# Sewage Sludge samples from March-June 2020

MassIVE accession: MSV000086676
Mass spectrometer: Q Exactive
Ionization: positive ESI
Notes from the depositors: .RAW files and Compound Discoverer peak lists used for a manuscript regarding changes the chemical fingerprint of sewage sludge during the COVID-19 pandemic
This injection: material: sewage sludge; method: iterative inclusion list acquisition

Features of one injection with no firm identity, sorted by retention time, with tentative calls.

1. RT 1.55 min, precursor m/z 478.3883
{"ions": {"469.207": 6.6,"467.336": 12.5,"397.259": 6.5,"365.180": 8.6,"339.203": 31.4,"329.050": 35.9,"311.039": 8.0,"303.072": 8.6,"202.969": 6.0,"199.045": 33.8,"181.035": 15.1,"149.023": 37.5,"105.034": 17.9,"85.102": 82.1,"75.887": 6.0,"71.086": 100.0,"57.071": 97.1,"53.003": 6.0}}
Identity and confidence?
Ion formula probably C29H52NO4+. This ion alone may not settle the call. Estimated probability 0.89.
Fragment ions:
  149.023 = C8H5O3+
  105.034 = C7H5O+
  85.102 = C6H13+
  71.086 = C5H11+
  57.071 = C4H9+
  53.003 = C3HO+

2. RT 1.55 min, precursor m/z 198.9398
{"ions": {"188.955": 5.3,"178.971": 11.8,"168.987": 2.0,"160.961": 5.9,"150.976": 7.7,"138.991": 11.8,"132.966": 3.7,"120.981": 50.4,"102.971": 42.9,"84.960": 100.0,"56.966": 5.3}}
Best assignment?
Reads as inorganic or metal-containing ion. Estimated probability 0.80.

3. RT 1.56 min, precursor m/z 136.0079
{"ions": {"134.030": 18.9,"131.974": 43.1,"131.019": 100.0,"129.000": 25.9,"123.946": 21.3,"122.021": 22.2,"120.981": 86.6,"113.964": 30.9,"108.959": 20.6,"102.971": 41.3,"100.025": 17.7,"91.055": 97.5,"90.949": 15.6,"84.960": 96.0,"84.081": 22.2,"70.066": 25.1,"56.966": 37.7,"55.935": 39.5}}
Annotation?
Reads as inorganic or metal-containing ion. Estimated probability 0.65.

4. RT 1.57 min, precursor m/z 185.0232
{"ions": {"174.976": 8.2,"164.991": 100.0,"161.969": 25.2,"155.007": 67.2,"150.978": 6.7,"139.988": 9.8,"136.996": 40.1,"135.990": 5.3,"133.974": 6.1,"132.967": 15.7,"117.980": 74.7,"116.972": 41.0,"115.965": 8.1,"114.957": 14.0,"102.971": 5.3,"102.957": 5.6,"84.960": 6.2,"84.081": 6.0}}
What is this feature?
Reads as inorganic or metal-containing ion. Estimated probability 0.65.

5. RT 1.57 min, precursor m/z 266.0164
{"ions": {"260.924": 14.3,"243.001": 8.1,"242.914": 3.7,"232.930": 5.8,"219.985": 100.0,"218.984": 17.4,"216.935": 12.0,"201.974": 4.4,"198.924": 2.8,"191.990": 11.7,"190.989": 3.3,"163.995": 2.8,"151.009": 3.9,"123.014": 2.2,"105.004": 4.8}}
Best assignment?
Reads as inorganic or metal-containing ion. Estimated probability 0.80.

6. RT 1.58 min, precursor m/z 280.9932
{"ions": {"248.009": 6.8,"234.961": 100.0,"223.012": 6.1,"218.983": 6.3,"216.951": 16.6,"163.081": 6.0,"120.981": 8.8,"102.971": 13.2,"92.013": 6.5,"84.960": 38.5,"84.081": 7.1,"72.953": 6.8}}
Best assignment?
Reads as inorganic or metal-containing ion. Estimated probability 0.80.

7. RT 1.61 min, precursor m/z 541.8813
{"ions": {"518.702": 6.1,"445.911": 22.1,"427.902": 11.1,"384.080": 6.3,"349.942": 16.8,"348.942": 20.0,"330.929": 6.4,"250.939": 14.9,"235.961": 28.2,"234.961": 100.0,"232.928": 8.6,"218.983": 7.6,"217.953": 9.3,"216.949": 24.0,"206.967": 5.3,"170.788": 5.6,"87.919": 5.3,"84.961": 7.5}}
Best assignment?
Reads as inorganic or metal-containing ion. Estimated probability 0.65.

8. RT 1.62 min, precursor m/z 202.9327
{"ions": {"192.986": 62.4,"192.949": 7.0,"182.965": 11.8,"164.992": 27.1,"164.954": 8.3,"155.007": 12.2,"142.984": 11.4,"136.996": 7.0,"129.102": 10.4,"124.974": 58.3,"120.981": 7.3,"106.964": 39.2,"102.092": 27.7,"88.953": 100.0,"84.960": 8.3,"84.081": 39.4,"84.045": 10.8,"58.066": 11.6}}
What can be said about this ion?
Reads as inorganic or metal-containing ion. Estimated probability 0.80.

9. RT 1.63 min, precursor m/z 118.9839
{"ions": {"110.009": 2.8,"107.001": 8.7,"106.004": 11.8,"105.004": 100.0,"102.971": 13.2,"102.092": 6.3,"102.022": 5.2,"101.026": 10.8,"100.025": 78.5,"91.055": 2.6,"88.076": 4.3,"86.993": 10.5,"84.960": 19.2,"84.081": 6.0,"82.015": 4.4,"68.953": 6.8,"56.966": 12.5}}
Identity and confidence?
No formula scored well. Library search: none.

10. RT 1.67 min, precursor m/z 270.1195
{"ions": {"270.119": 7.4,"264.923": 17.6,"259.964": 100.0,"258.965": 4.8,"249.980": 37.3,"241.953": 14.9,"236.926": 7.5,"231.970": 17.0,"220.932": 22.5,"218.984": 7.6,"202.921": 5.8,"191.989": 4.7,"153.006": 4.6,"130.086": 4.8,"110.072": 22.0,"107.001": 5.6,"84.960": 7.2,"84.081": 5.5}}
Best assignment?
Low-mass fragments fit 110.072 C5H8N3+. No formula scored well. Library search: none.

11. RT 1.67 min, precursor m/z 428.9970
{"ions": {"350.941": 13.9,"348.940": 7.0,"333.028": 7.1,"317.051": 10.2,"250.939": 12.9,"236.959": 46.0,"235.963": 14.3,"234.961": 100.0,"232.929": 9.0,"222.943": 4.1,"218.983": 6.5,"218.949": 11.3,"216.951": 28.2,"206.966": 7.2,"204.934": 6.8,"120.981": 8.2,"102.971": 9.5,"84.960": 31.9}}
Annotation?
Reads as inorganic or metal-containing ion. Estimated probability 0.65.

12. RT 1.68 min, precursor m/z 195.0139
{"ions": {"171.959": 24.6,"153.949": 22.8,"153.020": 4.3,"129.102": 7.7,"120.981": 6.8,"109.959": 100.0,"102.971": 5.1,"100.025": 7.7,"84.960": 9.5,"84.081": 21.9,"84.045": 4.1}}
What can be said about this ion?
Reads as inorganic or metal-containing ion. Estimated probability 0.65.

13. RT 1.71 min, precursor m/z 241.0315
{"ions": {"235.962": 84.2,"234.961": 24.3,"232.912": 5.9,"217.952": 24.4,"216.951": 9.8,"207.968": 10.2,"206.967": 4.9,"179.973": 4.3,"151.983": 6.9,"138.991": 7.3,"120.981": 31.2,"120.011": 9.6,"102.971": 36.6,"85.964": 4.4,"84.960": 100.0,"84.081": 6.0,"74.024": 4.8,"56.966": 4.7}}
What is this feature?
Ion formula probably C6H13N2O4S2+. Much of the strong signal is not assigned to this ion.

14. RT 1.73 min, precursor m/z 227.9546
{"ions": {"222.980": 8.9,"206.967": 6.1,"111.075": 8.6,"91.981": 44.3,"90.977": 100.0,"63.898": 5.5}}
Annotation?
Reads as inorganic or metal-containing ion. Estimated probability 0.65.

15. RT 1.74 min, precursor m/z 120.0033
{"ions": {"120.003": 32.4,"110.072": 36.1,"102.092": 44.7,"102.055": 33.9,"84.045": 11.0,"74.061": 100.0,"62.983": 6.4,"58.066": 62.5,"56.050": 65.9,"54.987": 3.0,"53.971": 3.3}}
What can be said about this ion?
No formula scored well. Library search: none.

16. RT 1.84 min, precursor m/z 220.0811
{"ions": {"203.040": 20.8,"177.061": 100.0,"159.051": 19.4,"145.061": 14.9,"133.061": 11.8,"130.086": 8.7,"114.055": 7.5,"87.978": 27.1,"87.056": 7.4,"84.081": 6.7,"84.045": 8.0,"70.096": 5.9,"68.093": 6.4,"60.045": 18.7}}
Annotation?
Low-mass fragments fit 145.061 C5H9N2O3+, 87.056 C3H7N2O+, 84.081 C5H10N+, 84.045 C4H6NO+. No formula scored well. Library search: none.

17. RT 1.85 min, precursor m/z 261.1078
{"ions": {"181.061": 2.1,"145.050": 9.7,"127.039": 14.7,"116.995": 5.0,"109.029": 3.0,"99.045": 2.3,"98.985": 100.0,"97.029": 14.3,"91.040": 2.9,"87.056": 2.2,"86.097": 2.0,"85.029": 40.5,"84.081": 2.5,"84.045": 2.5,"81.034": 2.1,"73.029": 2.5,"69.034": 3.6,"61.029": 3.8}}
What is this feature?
Low-mass fragments fit 127.039 C6H7O3+, 97.029 C5H5O2+, 85.029 C4H5O2+. No formula scored well. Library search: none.

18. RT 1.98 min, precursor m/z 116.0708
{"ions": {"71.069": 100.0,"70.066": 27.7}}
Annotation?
Composition C5H10NO2+; not identified further. May be an in-source fragment. Much of the strong signal is not assigned to this ion.

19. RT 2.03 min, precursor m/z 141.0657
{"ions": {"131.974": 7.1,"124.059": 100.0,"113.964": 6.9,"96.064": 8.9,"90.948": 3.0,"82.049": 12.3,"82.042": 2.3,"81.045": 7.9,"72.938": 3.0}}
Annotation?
Composition C6H9N2O2+; not identified further. Much of the strong signal is not assigned to this ion.

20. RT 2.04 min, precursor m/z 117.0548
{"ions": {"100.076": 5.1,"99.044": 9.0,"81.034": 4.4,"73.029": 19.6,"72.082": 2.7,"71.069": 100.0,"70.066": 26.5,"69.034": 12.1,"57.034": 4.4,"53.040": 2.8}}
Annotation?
Low-mass fragments fit 99.044 C5H7O2+. No formula scored well. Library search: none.

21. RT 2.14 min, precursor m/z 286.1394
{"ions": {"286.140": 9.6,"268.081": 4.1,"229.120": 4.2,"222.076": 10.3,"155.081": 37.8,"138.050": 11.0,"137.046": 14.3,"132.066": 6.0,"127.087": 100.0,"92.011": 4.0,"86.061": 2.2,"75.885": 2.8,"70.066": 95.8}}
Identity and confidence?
Likely Glycyl-prolyl-hydroxyproline, NCC(=O)N1CCCC1C(=O)N1CC(O)CC1C(=O)O or a close isomer (C12H19N3O5, [M+H]+). Class: Carboxylic acids and derivatives. Estimated probability 0.77.
Candidates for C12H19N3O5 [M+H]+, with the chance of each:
  Glycyl-prolyl-hydroxyproline, NCC(=O)N1CCCC1C(=O)N1CC(O)CC1C(=O)O (77%)
  Gly-Pro-Hyp, NCC(=O)N1CCCC1C(=O)N1CCC(O)C1C(=O)O (3%)
  not listed (20%)
Fragment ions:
  286.140 = C12H20N3O5+ (precursor)
  229.120 = C10H17N2O4+ (loss of C2H3NO)
  222.076 = C11H12NO4+ (loss of CH8N2O)
  155.081 = C7H11N2O2+
  137.046 = C4H9O5+
  132.066 = C5H10NO3+
  127.087 = C6H11N2O+
  70.066 = C4H8N+

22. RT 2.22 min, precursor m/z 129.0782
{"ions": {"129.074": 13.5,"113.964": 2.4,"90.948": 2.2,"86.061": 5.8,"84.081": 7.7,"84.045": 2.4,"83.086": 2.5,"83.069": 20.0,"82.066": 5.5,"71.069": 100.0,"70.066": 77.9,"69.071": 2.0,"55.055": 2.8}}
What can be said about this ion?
Low-mass fragments fit 86.061 C4H8NO+, 84.081 C5H10N+, 82.066 C5H8N+. No formula scored well. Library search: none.

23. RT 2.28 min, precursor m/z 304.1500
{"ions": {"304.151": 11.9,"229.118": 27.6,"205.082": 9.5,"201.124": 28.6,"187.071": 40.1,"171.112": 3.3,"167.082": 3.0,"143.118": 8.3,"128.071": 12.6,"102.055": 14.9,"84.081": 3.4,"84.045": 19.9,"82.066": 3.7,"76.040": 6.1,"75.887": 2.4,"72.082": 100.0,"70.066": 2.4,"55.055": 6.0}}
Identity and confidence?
Tentatively Val-Glu-Gly, CC(C)C(N)C(=O)NC(CCC(=O)O)C(=O)NCC(=O)O or a related isomer (C12H21N3O6, [M+H]+). Class: Polypeptides. Estimated probability 0.67.
Candidates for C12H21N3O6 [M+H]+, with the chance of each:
  Val-Glu-Gly, CC(C)C(N)C(=O)NC(CCC(=O)O)C(=O)NCC(=O)O (67%)
  not listed (33%)
Fragment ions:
  304.151 = C12H22N3O6+ (precursor)
  229.118 = C10H17N2O4+ (loss of C2H5NO2)
  205.082 = C7H13N2O5+ (loss of C5H9NO)
  201.124 = C9H17N2O3+
  187.071 = C7H11N2O4+
  143.118 = C7H15N2O+
  128.071 = C6H10NO2+
  102.055 = C4H8NO2+
  84.045 = C4H6NO+
  76.040 = C2H6NO2+
  72.082 = C4H10N+
  55.055 = C4H7+

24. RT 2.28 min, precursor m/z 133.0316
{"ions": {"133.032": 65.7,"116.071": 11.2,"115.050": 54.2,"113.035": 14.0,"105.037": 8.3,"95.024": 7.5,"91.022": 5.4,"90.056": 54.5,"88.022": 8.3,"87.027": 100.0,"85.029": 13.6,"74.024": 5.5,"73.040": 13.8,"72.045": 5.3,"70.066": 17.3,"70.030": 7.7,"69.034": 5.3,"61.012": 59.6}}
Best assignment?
Neutral losses: CH2O2 to 87.027, CH4S to 85.029. Low-mass fragments fit 85.029 C4H5O2+, 72.045 C3H6NO+. No formula scored well. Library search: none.

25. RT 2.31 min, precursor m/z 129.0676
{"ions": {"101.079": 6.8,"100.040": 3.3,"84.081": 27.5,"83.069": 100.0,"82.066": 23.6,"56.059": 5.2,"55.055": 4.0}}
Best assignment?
Low-mass fragments fit 82.066 C5H8N+. No formula scored well. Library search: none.
